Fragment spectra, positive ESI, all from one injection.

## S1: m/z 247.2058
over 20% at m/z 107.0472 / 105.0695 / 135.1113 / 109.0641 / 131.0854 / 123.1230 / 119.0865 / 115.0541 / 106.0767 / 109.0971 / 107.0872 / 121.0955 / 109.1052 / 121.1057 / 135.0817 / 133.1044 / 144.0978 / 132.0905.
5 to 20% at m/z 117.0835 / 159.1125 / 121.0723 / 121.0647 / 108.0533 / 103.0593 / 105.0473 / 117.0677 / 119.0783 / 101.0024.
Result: Composition C17H27O+; not identified further. This scan alone may not settle the call. Some main peaks are unassigned, so the spectrum may be mixed. Elutes at 1.6 min. Collision energy 20.

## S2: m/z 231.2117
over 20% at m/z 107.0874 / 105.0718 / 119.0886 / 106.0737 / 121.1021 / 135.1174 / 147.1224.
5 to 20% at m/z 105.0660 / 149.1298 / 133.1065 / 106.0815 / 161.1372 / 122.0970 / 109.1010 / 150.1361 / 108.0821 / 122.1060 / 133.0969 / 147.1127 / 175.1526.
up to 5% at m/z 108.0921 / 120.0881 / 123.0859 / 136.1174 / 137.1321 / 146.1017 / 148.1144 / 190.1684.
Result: Tentative composition C17H27+. This scan alone may not settle the call. Some main peaks are unassigned, so the spectrum may be mixed. Elutes at 1.6 min. Collision energy 20.

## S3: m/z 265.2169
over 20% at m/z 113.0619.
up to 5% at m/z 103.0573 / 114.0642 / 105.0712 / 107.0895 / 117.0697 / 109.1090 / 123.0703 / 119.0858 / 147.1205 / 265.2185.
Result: Tentative composition C17H29O2+. This scan alone may not settle the call. Some main peaks are unassigned, so the spectrum may be mixed. Elutes at 1.6 min. Collision energy 20.

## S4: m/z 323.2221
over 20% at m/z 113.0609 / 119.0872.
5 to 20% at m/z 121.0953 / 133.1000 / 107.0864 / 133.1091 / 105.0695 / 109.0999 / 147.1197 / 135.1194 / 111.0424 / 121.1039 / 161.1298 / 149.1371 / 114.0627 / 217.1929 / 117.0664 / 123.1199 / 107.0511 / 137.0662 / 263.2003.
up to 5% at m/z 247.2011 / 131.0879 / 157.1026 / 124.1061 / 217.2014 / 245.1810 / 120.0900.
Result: Tentative composition C19H31O4+. This scan alone may not settle the call. Elutes at 1.6 min. Collision energy 20.

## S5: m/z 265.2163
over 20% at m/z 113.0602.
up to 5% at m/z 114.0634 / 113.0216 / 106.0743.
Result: Tentative composition C17H29O2+. Estimated probability 0.76. Elutes at 1.6 min. Collision energy 20.

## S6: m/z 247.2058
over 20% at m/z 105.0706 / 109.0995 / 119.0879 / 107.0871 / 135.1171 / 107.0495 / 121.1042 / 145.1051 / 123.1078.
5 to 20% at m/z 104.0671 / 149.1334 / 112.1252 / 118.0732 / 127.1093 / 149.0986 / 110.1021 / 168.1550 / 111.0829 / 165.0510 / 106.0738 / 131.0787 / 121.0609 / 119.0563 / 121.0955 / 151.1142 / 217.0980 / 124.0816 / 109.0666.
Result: Composition C17H27O+; not identified further. Some main peaks are unassigned, so the spectrum may be mixed. Elutes at 1.6 min. Collision energy 20.

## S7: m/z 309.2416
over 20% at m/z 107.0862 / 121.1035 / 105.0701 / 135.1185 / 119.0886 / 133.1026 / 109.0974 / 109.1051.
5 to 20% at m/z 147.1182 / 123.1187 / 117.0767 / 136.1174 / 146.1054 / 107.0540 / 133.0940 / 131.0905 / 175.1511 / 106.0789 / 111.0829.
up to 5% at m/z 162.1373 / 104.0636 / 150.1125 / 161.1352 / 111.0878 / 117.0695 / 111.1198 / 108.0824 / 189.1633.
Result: Composition C19H33O3+; not identified further. This scan alone may not settle the call. Some main peaks are unassigned, so the spectrum may be mixed. Elutes at 1.6 min. Collision energy 20.

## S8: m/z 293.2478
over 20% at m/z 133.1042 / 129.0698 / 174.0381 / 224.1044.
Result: Tentative composition C19H33O2+. This scan alone may not settle the call. Some main peaks are unassigned, so the spectrum may be mixed. Elutes at 1.6 min. Collision energy 20.

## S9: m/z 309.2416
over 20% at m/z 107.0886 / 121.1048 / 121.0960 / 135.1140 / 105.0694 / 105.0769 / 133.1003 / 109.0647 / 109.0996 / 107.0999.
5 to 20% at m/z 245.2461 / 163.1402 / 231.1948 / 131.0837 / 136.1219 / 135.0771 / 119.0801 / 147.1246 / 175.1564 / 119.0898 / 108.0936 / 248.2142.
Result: Composition C19H33O3+; not identified further. This scan alone may not settle the call. Some main peaks are unassigned, so the spectrum may be mixed. Elutes at 1.6 min. Collision energy 20.

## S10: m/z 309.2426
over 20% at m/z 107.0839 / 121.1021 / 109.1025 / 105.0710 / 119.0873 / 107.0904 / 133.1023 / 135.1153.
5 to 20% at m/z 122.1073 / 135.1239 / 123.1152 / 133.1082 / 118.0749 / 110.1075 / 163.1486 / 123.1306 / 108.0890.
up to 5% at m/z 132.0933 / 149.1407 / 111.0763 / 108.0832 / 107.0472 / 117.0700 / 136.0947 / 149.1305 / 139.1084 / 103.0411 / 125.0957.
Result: Composition C19H33O3+; not identified further. This scan alone may not settle the call. Some main peaks are unassigned, so the spectrum may be mixed. Elutes at 1.6 min. Collision energy 20.

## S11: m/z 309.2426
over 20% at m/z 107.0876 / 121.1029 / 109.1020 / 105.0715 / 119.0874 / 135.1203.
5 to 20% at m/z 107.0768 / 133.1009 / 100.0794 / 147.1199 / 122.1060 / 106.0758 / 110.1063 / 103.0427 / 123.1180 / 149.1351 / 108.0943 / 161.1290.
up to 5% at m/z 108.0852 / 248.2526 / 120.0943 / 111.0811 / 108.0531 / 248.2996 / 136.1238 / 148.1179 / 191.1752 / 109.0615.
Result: Composition C19H33O3+; not identified further. This scan alone may not settle the call. Some main peaks are unassigned, so the spectrum may be mixed. Elutes at 1.6 min. Collision energy 20.

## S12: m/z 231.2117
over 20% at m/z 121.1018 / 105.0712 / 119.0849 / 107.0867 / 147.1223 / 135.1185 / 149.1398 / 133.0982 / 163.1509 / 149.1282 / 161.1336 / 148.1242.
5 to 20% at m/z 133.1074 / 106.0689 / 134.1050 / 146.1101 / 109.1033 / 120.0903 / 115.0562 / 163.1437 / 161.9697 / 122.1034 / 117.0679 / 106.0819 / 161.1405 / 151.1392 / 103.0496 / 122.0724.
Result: Tentative composition C17H27+. This scan alone may not settle the call. Elutes at 1.6 min. Collision energy 20.

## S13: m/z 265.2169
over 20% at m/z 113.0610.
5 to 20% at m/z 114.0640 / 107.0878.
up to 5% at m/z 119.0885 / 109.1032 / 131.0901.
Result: Tentative composition C17H29O2+. This scan alone may not settle the call. Elutes at 1.6 min. Collision energy 20.

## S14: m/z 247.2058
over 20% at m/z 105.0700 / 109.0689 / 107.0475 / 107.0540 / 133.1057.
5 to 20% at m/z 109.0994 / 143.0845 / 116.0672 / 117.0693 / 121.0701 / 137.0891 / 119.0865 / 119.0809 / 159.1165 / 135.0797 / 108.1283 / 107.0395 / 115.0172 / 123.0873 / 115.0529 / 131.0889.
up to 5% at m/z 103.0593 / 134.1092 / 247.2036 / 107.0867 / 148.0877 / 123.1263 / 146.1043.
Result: Main product ions: 119.0865 C9H11+, 117.0693 C9H9+, 105.0700 C8H9+. Tentative composition C17H27O+. Some main peaks are unassigned, so the spectrum may be mixed. Elutes at 1.6 min. Collision energy 20.

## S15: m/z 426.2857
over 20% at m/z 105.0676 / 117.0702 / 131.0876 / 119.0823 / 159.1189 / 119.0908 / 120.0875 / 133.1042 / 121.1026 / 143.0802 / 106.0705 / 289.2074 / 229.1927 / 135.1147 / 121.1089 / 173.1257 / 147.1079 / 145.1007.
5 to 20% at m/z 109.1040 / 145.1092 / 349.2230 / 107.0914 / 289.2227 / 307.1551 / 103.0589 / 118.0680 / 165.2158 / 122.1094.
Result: Fragment formulas: 145.1007 C11H13+, 117.0702 C9H9+. Tentative composition C23H40NO6+. Some main peaks are unassigned, so the spectrum may be mixed. Elutes at 1.6 min. Collision energy 20.

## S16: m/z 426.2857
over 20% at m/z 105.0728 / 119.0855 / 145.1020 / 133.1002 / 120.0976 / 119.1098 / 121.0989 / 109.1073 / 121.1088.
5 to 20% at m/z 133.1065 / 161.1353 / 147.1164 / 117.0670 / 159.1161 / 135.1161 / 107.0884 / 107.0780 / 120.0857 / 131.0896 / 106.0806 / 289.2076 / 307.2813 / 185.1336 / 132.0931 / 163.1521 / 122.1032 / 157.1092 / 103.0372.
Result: Tentative composition C23H40NO6+. Some main peaks are unassigned, so the spectrum may be mixed. Elutes at 1.6 min. Collision energy 20.

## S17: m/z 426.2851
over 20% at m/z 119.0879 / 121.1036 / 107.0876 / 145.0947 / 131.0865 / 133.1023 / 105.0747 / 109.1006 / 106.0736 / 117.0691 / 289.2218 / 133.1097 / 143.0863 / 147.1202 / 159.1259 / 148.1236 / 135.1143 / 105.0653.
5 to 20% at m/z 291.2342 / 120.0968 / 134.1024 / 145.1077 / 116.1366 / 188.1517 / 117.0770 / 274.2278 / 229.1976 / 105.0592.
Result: Fragment formulas: 133.1023 C10H13+, 131.0865 C10H11+, 117.0691 C9H9+, 109.1006 C8H13+. Tentative composition C23H40NO6+. Elutes at 1.6 min. Collision energy 20.

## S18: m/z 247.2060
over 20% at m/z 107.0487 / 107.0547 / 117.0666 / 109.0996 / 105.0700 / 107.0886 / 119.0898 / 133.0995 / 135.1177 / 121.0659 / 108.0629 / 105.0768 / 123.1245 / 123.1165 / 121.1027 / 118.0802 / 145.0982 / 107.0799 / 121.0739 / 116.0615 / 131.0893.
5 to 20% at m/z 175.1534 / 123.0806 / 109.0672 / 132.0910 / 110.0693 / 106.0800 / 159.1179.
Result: Fragments: 123.1165 C9H15+, 121.0659 C8H9O+, 107.0487 C7H7O+, 105.0700 C8H9+. Tentative composition C17H27O+. Some main peaks are unassigned, so the spectrum may be mixed. Elutes at 1.6 min. Collision energy 20.

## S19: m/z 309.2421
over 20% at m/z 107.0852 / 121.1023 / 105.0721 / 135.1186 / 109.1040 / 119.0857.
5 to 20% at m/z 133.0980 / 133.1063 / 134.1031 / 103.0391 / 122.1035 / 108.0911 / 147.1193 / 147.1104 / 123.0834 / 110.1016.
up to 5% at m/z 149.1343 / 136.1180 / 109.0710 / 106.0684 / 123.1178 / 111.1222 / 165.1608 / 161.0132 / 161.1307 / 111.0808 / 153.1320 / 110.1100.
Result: Composition C19H33O3+; not identified further. This scan alone may not settle the call. Estimated probability 0.94. Elutes at 1.6 min. Collision energy 20.

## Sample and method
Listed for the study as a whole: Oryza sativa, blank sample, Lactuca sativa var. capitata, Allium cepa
MS platform: Waters Xevo G2 Q-Tof
This injection: tissue: seed; organism: Persea americana
Dataset: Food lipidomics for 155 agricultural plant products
